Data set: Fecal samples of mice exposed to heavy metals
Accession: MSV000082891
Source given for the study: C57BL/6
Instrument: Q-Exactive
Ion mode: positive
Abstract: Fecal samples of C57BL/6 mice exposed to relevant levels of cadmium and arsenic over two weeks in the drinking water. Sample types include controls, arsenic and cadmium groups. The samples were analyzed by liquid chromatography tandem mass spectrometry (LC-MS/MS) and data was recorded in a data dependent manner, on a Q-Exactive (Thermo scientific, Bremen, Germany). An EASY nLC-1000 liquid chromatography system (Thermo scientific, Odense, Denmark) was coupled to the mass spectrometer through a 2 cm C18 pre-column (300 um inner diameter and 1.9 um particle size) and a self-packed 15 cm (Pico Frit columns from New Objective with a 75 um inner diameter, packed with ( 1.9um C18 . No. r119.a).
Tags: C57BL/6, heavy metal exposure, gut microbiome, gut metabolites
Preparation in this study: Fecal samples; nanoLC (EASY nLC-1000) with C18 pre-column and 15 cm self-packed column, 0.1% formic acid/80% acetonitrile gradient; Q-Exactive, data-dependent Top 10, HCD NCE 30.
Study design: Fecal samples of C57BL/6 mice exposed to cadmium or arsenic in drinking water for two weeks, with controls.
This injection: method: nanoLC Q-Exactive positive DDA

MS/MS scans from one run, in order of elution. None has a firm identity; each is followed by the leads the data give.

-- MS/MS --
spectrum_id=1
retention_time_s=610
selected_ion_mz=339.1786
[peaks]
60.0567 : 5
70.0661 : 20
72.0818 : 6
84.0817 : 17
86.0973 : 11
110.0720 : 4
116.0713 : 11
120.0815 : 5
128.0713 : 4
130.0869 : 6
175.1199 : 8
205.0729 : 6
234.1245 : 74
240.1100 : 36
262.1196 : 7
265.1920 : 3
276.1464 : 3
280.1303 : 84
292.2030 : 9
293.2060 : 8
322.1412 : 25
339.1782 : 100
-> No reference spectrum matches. Candidate ion formulas, none certain: C14H23N6O4+, score 0.50. By mass alone: 130.0869 C6H12NO2+, 128.0713 C6H10NO2+, 120.0815 C8H10N+, 116.0713 C5H10NO2+, 110.0720 C5H8N3+, 86.0973 C5H12N+, 84.0817 C5H10N+, 72.0818 C4H10N+, 70.0661 C4H8N+.

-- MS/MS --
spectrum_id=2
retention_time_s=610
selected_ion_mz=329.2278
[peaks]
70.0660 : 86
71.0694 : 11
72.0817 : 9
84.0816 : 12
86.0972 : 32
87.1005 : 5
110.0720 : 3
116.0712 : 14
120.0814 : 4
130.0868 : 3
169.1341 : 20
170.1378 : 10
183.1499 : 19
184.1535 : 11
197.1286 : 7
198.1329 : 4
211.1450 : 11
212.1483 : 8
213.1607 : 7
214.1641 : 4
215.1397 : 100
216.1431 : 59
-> Tentatively CCC(C)C(NC(=O)C1CCCN1C(=O)C(N)C(C)C)C(=O)O or a related isomer (C16H29N3O4, [M+H]+). What was isolated is the M+1 isotope of that ion.

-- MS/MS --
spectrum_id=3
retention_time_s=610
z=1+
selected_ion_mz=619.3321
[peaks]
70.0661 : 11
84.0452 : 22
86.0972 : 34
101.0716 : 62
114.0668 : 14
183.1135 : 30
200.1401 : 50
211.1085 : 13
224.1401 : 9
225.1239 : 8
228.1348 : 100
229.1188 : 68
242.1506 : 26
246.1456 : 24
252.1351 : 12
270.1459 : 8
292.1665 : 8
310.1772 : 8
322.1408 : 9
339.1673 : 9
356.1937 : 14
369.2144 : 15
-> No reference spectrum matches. Formula: undetermined. By mass alone: 114.0668 C4H8N3O+, 101.0716 C4H9N2O+, 86.0972 C5H12N+, 84.0452 C4H6NO+, 70.0661 C4H8N+.

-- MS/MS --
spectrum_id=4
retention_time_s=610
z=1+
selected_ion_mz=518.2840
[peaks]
70.0661 : 21 = C4H8N+
72.0817 : 29 = C4H10N+
74.0609 : 25 = C3H8NO+
84.0452 : 8 = C4H6NO+
84.0816 : 10 = C5H10N+
86.0972 : 50 = C5H12N+
101.0717 : 10 = C4H9N2O+
102.0557 : 8 = C4H8NO2+
116.0712 : 9 = C5H10NO2+
118.0869 : 14 = C5H12NO2+
132.1025 : 19 = C6H14NO2+
143.1185 : 16 = C7H15N2O+
159.0770 : 30 = C6H11N2O3+
171.1134 : 8 = C8H15N2O2+
173.1291 : 43 = C8H17N2O2+
187.0721 : 33 = C7H11N2O4+
187.1448 : 100 = C9H19N2O2+
189.1240 : 9 = C8H17N2O3+
201.1242 : 21 = C9H17N2O3+
215.1398 : 30 = C10H19N2O3+
229.1191 : 9 = C10H17N2O4+
330.1674 : 21 = C14H24N3O6+
-> Ion C22H40N5O9+, likely [M+H]+ of C22H39N5O9; structure open.

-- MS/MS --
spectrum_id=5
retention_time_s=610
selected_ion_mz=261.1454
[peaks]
69.0708 : 3
70.0661 : 7 = C4H8N+
72.0818 : 3
84.0452 : 20 = C4H6NO+
84.0816 : 15 = C5H10N+
86.0972 : 100 = C5H12N+
87.1004 : 2
116.0713 : 5 = C5H10NO2+
120.0814 : 6 = C8H10N+
129.1028 : 2
130.0504 : 16 = C5H8NO3+
130.0868 : 4 = C6H12NO2+
132.1024 : 74 = C6H14NO2+
147.1133 : 3
170.1181 : 3
184.1339 : 5 = C10H18NO2+ loss of CH3NO3
198.1133 : 19 = C10H16NO3+ loss of CH5NO2
244.1183 : 16 = C11H18NO5+ loss of NH3
261.1456 : 5 = C11H21N2O5+ precursor
-> Tentatively 2-[[(4S)-4-amino-4-carboxybutanoyl]amino]hexanoic acid, CCCCC(NC(=O)CCC(N)C(=O)O)C(=O)O or a related isomer (C11H20N2O5, [M+H]+). Likely class: Carboxylic acids and derivatives.
Possible structures for C11H20N2O5 [M+H]+ (probability): gamma-Glutamylleucine, CC(C)CC(NC(=O)CCC(N)C(=O)O)C(=O)O 0.30 | gamma-Glu-Ile, CCC(C)C(NC(=O)CCC(N)C(=O)O)C(=O)O 0.15 | 2-[[(4S)-4-amino-4-carboxybutanoyl]amino]hexanoic acid, CCCCC(NC(=O)CCC(N)C(=O)O)C(=O)O 0.08 | none of these 0.47

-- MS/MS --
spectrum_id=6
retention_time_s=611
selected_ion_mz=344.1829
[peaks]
70.0661 : 27 = C4H8N+
72.0817 : 23 = C4H10N+
74.0609 : 2
84.0452 : 4 = C4H6NO+
84.0816 : 14 = C5H10N+
86.0973 : 23 = C5H12N+
88.0401 : 2
110.0720 : 4
114.0669 : 5 = C4H8N3O+
116.0712 : 100 = C5H10NO2+
120.0814 : 3
128.0712 : 2
129.1028 : 3
130.0869 : 5 = C6H12NO2+
169.0766 : 7 = C11H9N2+
183.1137 : 3
201.1242 : 41 = C9H17N2O3+
215.1397 : 3
229.1196 : 8 = C10H17N2O4+
229.1552 : 11 = C11H21N2O3+
309.1462 : 6 = C15H21N2O5+ loss of H2O + NH3
310.1488 : 6
-> Tentatively Asp-Ile-Pro, CCC(C)C(NC(=O)C(N)CC(=O)O)C(=O)N1CCCC1C(=O)O or a related isomer (C15H25N3O6, [M+H]+). Likely class: Carboxylic acids and derivatives.
Possible structures for C15H25N3O6 [M+H]+ (probability): Asp-Ile-Pro, CCC(C)C(NC(=O)C(N)CC(=O)O)C(=O)N1CCCC1C(=O)O 0.55 | Asp-Leu-Pro, CC(C)CC(NC(=O)C(N)CC(=O)O)C(=O)N1CCCC1C(=O)O 0.05 | none of these 0.40

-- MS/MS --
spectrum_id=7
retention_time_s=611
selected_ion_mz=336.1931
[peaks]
70.0661 : 57 = C4H8N+
72.0817 : 28 = C4H10N+
84.0453 : 20 = C4H6NO+
84.0816 : 60 = C5H10N+
86.0973 : 98 = C5H12N+
104.0712 : 10 = C4H10NO2+
110.0720 : 15 = C5H8N3+
114.0668 : 17 = C4H8N3O+
116.0713 : 39 = C5H10NO2+
120.0814 : 100 = C8H10N+
128.0712 : 11 = C6H10NO2+
129.1029 : 10 = C6H13N2O+
130.0505 : 15 = C5H8NO3+
130.0868 : 18 = C6H12NO2+
156.0775 : 10 = C6H10N3O2+
178.1346 : 9 = C10H16N3+
189.1241 : 12 = C8H17N2O3+
233.1658 : 57 = C14H21N2O+
234.1251 : 43 = C12H16N3O2+
273.1236 : 13
292.1776 : 14
336.1885 : 18
-> Tentatively Phe-Leu-Gly, CC(C)CC(NC(=O)C(N)Cc1ccccc1)C(=O)NCC(=O)O or a related isomer (C17H25N3O4, [M+H]+).

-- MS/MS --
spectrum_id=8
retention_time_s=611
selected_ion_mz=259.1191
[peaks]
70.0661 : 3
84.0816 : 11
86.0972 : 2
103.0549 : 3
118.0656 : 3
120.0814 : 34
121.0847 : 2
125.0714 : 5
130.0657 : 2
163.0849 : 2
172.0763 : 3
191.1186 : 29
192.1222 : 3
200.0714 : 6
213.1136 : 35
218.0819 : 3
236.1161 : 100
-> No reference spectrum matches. Formula: undetermined. Neutral losses: CH2O2 to 213.1136. By mass alone: 120.0814 C8H10N+, 84.0816 C5H10N+.

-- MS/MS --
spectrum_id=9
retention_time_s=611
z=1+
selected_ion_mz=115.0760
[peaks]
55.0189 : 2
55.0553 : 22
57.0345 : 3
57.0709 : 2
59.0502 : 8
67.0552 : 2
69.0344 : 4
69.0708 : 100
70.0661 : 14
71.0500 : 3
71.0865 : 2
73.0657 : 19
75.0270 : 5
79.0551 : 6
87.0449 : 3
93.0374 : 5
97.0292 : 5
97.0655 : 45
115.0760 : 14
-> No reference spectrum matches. Formula: undetermined. Neutral losses: H2O to 97.0655, C2H2O to 73.0657, CH2O2 to 69.0708, C2H4O2 to 55.0553. By mass alone: 97.0655 C6H9O+, 73.0657 C4H9O+, 70.0661 C4H8N+, 69.0708 C5H9+.

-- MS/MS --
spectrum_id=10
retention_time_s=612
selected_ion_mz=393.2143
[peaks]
70.0661 : 100 = C4H8N+
72.0818 : 66 = C4H10N+
84.0453 : 20 = C4H6NO+
84.0817 : 50 = C5H10N+
86.0973 : 93 = C5H12N+
102.0558 : 12 = C4H8NO2+
110.0720 : 22 = C5H8N3+
114.0669 : 39 = C4H8N3O+
116.0713 : 65 = C5H10NO2+
118.0869 : 32 = C5H12NO2+
120.0815 : 91 = C8H10N+
129.1029 : 12 = C6H13N2O+
130.0869 : 17 = C6H12NO2+
136.0764 : 18 = C8H10NO+
156.0773 : 16 = C6H10N3O2+
166.0622 : 13 = C7H8N3O2+
166.0867 : 21 = C9H12NO2+
230.1301 : 28 = C13H16N3O+
231.1138 : 30 = C13H15N2O2+
233.1656 : 15 = C14H21N2O+
258.1254 : 13 = C14H16N3O2+
375.2031 : 20
-> Ion C19H29N4O5+, likely [M+H]+ of C19H28N4O5; structure open. Likely class: Polypeptides. This scan alone may not settle the call.

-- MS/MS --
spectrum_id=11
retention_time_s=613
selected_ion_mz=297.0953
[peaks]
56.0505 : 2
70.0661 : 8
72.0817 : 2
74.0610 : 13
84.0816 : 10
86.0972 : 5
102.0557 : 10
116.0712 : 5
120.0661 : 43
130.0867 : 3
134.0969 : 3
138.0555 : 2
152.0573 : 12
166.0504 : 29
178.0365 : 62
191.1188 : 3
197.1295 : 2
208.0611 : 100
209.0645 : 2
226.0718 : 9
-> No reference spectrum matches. Formula: undetermined. By mass alone: 120.0661 C4H10NO3+, 102.0557 C4H8NO2+, 84.0816 C5H10N+, 74.0610 C3H8NO+, 70.0661 C4H8N+.

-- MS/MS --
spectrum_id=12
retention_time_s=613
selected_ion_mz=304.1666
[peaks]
70.0661 : 44 = C4H8N+
72.0818 : 28 = C4H10N+
84.0817 : 61 = C5H10N+
86.0973 : 50 = C5H12N+
110.0720 : 16 = C5H8N3+
116.0713 : 38 = C5H10NO2+
120.0814 : 17 = C8H10N+
130.0658 : 21 = C9H8N+
130.0869 : 17 = C6H12NO2+
132.0814 : 31 = C9H10N+
144.0814 : 64 = C10H10N+
159.0923 : 100 = C10H11N2+
164.0711 : 15 = C9H10NO2+
170.0607 : 32 = C11H8NO+
192.0662 : 25 = C10H10NO3+
196.0438 : 12
212.0749 : 25
242.0493 : 14
244.0646 : 16
256.0650 : 20
286.0577 : 39
287.1404 : 81 = C16H19N2O3+ loss of NH3
-> [M+H]+ of C16H21N3O3; probably tryptophylvaline, CC(C)C(NC(=O)C(N)Cc1c[nH]c2ccccc12)C(=O)O or a near isomer. Likely class: Carboxylic acids and derivatives.
Possible structures for C16H21N3O3 [M+H]+ (probability): tryptophylvaline, CC(C)C(NC(=O)C(N)Cc1c[nH]c2ccccc12)C(=O)O 0.71 | none of these 0.29

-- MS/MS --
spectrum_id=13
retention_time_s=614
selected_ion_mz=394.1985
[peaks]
69.0708 : 3
70.0661 : 5 = C4H8N+
72.0817 : 2
84.0816 : 3
86.0972 : 100 = C5H12N+
110.0720 : 3
116.0713 : 5 = C5H10NO2+
120.0813 : 98 = C8H10N+
166.0618 : 7 = C7H8N3O2+
233.1653 : 54 = C14H21N2O+
261.1606 : 6 = C15H21N2O2+
281.1142 : 25 = C13H17N2O5+
-> Tentatively Ile-Phe-Asp, CCC(C)C(N)C(=O)NC(Cc1ccccc1)C(=O)NC(CC(=O)O)C(=O)O or a related isomer (C19H27N3O6, [M+H]+).
Possible structures for C19H27N3O6 [M+H]+ (probability): Ile-Phe-Asp, CCC(C)C(N)C(=O)NC(Cc1ccccc1)C(=O)NC(CC(=O)O)C(=O)O 0.52 | Leu-Phe-Asp, CC(C)CC(N)C(=O)NC(Cc1ccccc1)C(=O)NC(CC(=O)O)C(=O)O 0.09 | none of these 0.39

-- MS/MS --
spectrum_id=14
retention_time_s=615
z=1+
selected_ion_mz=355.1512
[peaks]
70.0660 : 18 = C4H8N+
72.0817 : 27 = C4H10N+
82.0659 : 5 = C5H8N+
84.0816 : 100 = C5H10N+
86.0609 : 5 = C4H8NO+
86.0972 : 11 = C5H12N+
110.0719 : 6
116.0712 : 9 = C5H10NO2+
124.1126 : 91 = C8H14N+
125.0239 : 8 = C6H5O3+
128.0712 : 19 = C6H10NO2+
130.0868 : 14 = C6H12NO2+
141.1391 : 56 = C8H17N2+
150.0918 : 6 = C9H12NO+
156.0774 : 6
168.1025 : 10 = C9H14NO2+
169.1342 : 5 = C9H17N2O+
213.1240 : 91 = C10H17N2O3+
221.0564 : 13 = C10H9N2O4+
239.1034 : 7 = C11H15N2O4+
292.1198 : 16 = C15H18NO5+ loss of CH5NO2
355.1509 : 9 = C16H23N2O7+ precursor
-> Ion formula probably C16H23N2O7+. Another ion of the same compound would help confirm this.

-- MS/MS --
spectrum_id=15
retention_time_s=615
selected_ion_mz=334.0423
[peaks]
70.0660 : 13 = C4H8N+
72.0817 : 4
74.0068 : 9 = C2H4NS+
74.0245 : 18 = C2H4NO2+
84.0816 : 11 = C5H10N+
86.0972 : 9 = C5H12N+
88.0401 : 6 = C3H6NO2+
116.0712 : 13 = C5H10NO2+
120.0119 : 44 = C3H6NO2S+
120.0813 : 7 = C8H10N+
122.0276 : 11 = C3H8NO2S+
151.9839 : 52 = C3H6NO2S2+
152.9918 : 17
165.0552 : 10 = C9H9O3+
167.0165 : 6 = C8H7O2S+
182.0581 : 7
184.9731 : 100 = C7H5O2S2+
195.0118 : 20 = C9H7O3S+
213.0223 : 10 = C9H9O4S+
226.9839 : 8 = C9H7O3S2+
244.9944 : 34 = C9H9O4S2+ loss of C3H7NO2
270.0262 : 4 = C11H12NO3S2+ loss of CH2O2 + H2O
-> Ion C12H16NO6S2+, likely [M+H]+ of C12H15NO6S2; structure open.
Possible structures for C12H15NO6S2 [M+H]+ (probability): NC(CSSC(Cc1ccc(O)c(O)c1)C(=O)O)C(=O)O (in silico) 0.16 | none of these 0.84

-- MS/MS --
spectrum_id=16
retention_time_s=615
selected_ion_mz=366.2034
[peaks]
70.0661 : 11 = C4H8N+
72.0817 : 6 = C4H10N+
74.0609 : 5 = C3H8NO+
84.0452 : 5 = C4H6NO+
84.0816 : 9 = C5H10N+
86.0357 : 5
86.0972 : 16 = C5H12N+
101.0716 : 10 = C4H9N2O+
110.0720 : 4
114.0668 : 5 = C4H8N3O+
116.0712 : 10 = C5H10NO2+
120.0813 : 31 = C8H10N+
130.0869 : 4
176.1076 : 4 = C11H14NO+
177.1028 : 5 = C10H13N2O+
221.1289 : 100 = C12H17N2O2+
222.1323 : 3
233.1655 : 6 = C14H21N2O+
249.1243 : 7 = C13H17N2O3+
265.1557 : 6 = C14H21N2O3+
320.0714 : 4
366.2024 : 8 = C18H28N3O5+ precursor
-> Tentatively Thr-Phe-Val, CC(C)C(NC(=O)C(Cc1ccccc1)NC(=O)C(N)C(C)O)C(=O)O or a related isomer (C18H27N3O5, [M+H]+).

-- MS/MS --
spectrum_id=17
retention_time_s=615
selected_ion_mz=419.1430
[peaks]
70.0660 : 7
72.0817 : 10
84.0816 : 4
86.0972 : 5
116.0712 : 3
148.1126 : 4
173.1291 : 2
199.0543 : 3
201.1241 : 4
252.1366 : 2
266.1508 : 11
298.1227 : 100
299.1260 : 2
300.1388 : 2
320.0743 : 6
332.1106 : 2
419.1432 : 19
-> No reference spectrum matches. Candidate ion formulas, none certain: C16H27N4O5S2+, score 0.14. By mass alone: 86.0972 C5H12N+, 72.0817 C4H10N+, 70.0660 C4H8N+.

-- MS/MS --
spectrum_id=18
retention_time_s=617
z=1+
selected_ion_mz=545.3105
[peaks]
70.0660 : 25 = C4H8N+
72.0817 : 6 = C4H10N+
84.0816 : 4
86.0972 : 18 = C5H12N+
98.0608 : 6 = C5H8NO+
114.0669 : 3
116.0712 : 16 = C5H10NO2+
123.0558 : 30 = C6H7N2O+
126.0555 : 19 = C6H8NO2+
143.1184 : 3
167.1185 : 5 = C9H15N2O+
171.1133 : 3
195.1136 : 26 = C10H15N2O2+
203.1033 : 3
208.1453 : 4
212.0676 : 3
213.1240 : 96 = C10H17N2O3+
229.0943 : 7 = C8H13N4O4+
229.1558 : 4
236.1401 : 10 = C12H18N3O2+
299.1000 : 8 = C11H15N4O6+
310.1770 : 100 = C15H24N3O4+
-> Ion formula probably C27H41N6O6+.

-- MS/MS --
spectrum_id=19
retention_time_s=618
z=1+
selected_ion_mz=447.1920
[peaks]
70.0660 : 53 = C4H8N+
72.0817 : 13 = C4H10N+
74.0609 : 4
84.0816 : 4 = C5H10N+
86.0972 : 19 = C5H12N+
116.0713 : 2
141.1027 : 2
162.0225 : 9 = C5H8NO3S+
173.0927 : 100 = C7H13N2O3+
173.1281 : 8
183.1135 : 2
187.1089 : 3
187.1448 : 13 = C9H19N2O2+
201.1239 : 4 = C9H17N2O3+
215.1398 : 4 = C10H19N2O3+
217.0826 : 2
229.1005 : 2
229.1196 : 3
233.1500 : 3
247.1117 : 21 = C10H19N2O3S+
-> Ion formula probably C18H31N4O7S+.

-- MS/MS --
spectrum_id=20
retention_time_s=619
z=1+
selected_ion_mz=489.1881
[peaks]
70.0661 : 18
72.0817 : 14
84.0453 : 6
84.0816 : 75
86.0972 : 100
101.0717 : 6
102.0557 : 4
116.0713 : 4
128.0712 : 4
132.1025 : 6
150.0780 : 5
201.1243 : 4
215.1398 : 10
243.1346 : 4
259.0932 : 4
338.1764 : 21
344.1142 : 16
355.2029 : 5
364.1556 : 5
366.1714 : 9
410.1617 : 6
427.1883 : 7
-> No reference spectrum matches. Candidate ion formulas, none certain: C24H29N2O9+, score 0.52. Under C24H29N2O9+: fragments: 427.1883 C23H27N2O6+, 410.1617 C23H24NO6+, 366.1714 C22H24NO4+, 364.1556 C22H22NO4+, 355.2029 C21H27N2O3+, 344.1142 C18H18NO6+, 338.1764 C21H24NO3+, 259.0932 C10H15N2O6+, 243.1346 C11H19N2O4+, 215.1398 C10H19N2O3+, 201.1243 C9H17N2O3+, 132.1025 C6H14NO2+, 128.0712 C6H10NO2+, 116.0713 C5H10NO2+, 102.0557 C4H8NO2+, 101.0717 C4H9N2O+, 86.0972 C5H12N+, 84.0816 C5H10N+, 84.0453 C4H6NO+, 72.0817 C4H10N+, 70.0661 C4H8N+.

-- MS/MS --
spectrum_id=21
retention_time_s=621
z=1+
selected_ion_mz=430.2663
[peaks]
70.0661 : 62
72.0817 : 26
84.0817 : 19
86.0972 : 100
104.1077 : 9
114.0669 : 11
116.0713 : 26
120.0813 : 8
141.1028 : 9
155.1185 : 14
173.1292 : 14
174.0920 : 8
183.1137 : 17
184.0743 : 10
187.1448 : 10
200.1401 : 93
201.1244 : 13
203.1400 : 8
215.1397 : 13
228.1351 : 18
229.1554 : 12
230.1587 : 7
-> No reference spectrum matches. Formula: undetermined. By mass alone: 173.1292 C8H17N2O2+, 155.1185 C8H15N2O+, 141.1028 C7H13N2O+, 120.0813 C8H10N+, 116.0713 C5H10NO2+, 114.0669 C4H8N3O+, 104.1077 C5H14NO+, 86.0972 C5H12N+, 84.0817 C5H10N+, 72.0817 C4H10N+, 70.0661 C4H8N+.

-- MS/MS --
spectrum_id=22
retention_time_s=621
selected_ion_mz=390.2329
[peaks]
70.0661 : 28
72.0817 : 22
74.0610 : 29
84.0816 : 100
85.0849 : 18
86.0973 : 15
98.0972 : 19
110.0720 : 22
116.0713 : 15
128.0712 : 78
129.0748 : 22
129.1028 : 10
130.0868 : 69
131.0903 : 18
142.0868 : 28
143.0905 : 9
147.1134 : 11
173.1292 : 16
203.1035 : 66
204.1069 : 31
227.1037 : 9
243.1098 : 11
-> Ion C18H33N2O7+, likely [M+H]+ of C18H32N2O7; structure open. Likely class: Carboxylic acids and derivatives. What was isolated is the M+1 isotope of that ion.
